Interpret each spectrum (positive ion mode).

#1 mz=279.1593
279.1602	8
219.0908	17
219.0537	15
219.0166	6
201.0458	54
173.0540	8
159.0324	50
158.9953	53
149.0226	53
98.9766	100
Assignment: Likely calcium adduct ion: CaC10H27N2O4+. It comes off at 4.0 min.

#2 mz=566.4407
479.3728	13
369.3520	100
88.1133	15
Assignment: Tentatively cholesteryl galactoside, CC(C)CCCC(C)C1CCC2C3CC=C4CC(OC5OC(CO)C(O)C(O)C5O)CCC4(C)C3CCC12C or a related isomer (C33H56O6, [M+NH4]+). Class: Steroids and steroid derivatives. It comes off at 4.1 min.
Assigned peaks: 479.3728 = C29H51O5+ loss of C4H9NO | 369.3520 = C27H45+ loss of C6H15NO6
Ranked candidates for C33H56O6 [M+NH4]+: cholesteryl galactoside, CC(C)CCCC(C)C1CCC2C3CC=C4CC(OC5OC(CO)C(O)C(O)C5O)CCC4(C)C3CCC12C (0.65) | other (0.35)

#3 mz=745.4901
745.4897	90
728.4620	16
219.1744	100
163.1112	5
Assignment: Tentatively CC(C)(C)c1cc(Cn2c(=O)n(Cc3cc(C(C)(C)C)c(O)c(C(C)(C)C)c3)c(=O)n(Cc3cc(C(C)(C)C)c(O)c(C(C)(C)C)c3)c2=O)ccc1O (C44H61N3O6, [M+NH4]+). Class: Benzene and substituted derivatives. It comes off at 4.1 min.
Assigned peaks: 745.4897 = precursor | 728.4620 = C44H62N3O6+ loss of NH3 | 219.1744 = C15H23O+ | 163.1112 = C11H15O+
Ranked candidates for C44H61N3O6 [M+NH4]+: CC(C)(C)c1cc(Cn2c(=O)n(Cc3cc(C(C)(C)C)c(O)c(C(C)(C)C)c3)c(=O)n(Cc3cc(C(C)(C)C)c(O)c(C(C)(C)C)c3)c2=O)ccc1O (0.67) | other (0.33)

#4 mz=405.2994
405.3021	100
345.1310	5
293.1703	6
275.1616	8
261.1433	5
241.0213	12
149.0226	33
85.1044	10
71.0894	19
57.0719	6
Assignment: Composition C25H41O4+; not identified further. This scan alone may not settle the call. It comes off at 4.2 min.

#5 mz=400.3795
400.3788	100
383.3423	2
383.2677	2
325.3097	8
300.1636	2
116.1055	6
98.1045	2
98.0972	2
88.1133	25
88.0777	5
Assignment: Composition C24H50NO3+; not identified further. It comes off at 4.3 min.

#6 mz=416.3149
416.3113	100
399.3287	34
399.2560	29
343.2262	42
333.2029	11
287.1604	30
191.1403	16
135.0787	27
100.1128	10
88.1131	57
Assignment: Small ions: 100.1128 C6H14N+. It comes off at 4.3 min.

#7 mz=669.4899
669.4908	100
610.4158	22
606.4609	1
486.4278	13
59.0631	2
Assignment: Best ion formula, uncertain: C35H71N2NaO6P+. This scan alone may not settle the call. It comes off at 4.3 min.

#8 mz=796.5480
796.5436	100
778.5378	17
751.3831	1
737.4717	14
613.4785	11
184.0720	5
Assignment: A weak lead: PC 34:2;O, C42H80NO9P, [M+Na]+. This ion alone may not settle the call. It comes off at 4.3 min.
Assigned peaks: 796.5436 = precursor | 778.5378 = C42H78NNaO8P+ loss of H2O | 737.4717 = C39H71NaO9P+ loss of C3H9N

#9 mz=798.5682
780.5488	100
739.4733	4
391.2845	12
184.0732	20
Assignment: Best ion formula, uncertain: C44H81NO9P+. This scan alone may not settle the call. It comes off at 4.4 min.

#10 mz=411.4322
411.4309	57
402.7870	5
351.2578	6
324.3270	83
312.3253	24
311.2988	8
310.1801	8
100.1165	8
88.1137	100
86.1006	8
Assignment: Ion C26H55N2O+, likely [M]+ of C26H55N2O; structure open. Class: Fatty Acyls. It comes off at 4.4 min.
Assigned peaks: 411.4309 = precursor | 324.3270 = C21H42NO+ loss of C5H13N | 312.3253 = C20H42NO+ loss of C6H13N
Ranked candidates for C26H55N2O [M]+: dimethyl-[3-(octadecanoylamino)propyl]-propylazanium, CCCCCCCCCCCCCCCCCC(=O)NCCC[N+](C)(C)CCC (0.11) | diethyl-methyl-[3-(octadecanoylamino)propyl]azanium, CCCCCCCCCCCCCCCCCC(=O)NCCC[N+](C)(CC)CC (0.09) | other (0.80)

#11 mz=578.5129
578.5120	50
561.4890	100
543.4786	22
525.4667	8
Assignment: Ion C36H68NO4+, likely [M+NH4]+ of C36H64O4; structure open. Class: Fatty Acyls. It comes off at 4.4 min.
Assigned peaks: 578.5120 = precursor | 561.4890 = C36H65O4+ loss of NH3 | 543.4786 = C36H63O3+ loss of H2O + NH3 | 525.4667 = C36H61O2+ loss of 2 H2O + NH3
Ranked candidates for C36H64O4 [M+NH4]+: CCCCCCC1C=CC(CCCCCCCC(=O)O)C(C=CCCCCCCCC(=O)O)C1CCCCCC (0.30) | CCCCCC=CCC1C(CCCCCC)C=CC(CCCCCCCC(=O)O)C1CCCCCCCC(=O)O (0.13) | CCCCCC1C=CC(CCCCCCCCC(=O)O)C(C=CCCCCCCCCC(=O)O)C1CCCCC (0.09) | other (0.48)

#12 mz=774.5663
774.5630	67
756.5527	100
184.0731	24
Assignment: Likely the lipid PC 34:2;O (C42H80NO9P, [M+H]+). It comes off at 4.4 min.
Assigned peaks: 774.5630 = precursor | 756.5527 = C42H79NO8P+ loss of H2O | 184.0731 = C5H15NO4P+

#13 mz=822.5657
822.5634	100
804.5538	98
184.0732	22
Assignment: Likely the lipid PC 38:6;O (C46H80NO9P, [M+H]+). It comes off at 4.4 min.
Assigned peaks: 822.5634 = precursor | 804.5538 = C46H79NO8P+ loss of H2O | 184.0732 = C5H15NO4P+

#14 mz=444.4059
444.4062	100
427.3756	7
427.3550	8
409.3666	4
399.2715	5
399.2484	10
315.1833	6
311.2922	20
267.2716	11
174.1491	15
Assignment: Best ion formula, uncertain: C26H54NO4+. This scan alone may not settle the call. It comes off at 4.5 min.

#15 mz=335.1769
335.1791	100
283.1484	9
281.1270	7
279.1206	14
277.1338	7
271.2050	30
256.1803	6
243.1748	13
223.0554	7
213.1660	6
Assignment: Best ion formula, uncertain: C19H28O3P+. Possibly formed in the source. It comes off at 4.5 min.

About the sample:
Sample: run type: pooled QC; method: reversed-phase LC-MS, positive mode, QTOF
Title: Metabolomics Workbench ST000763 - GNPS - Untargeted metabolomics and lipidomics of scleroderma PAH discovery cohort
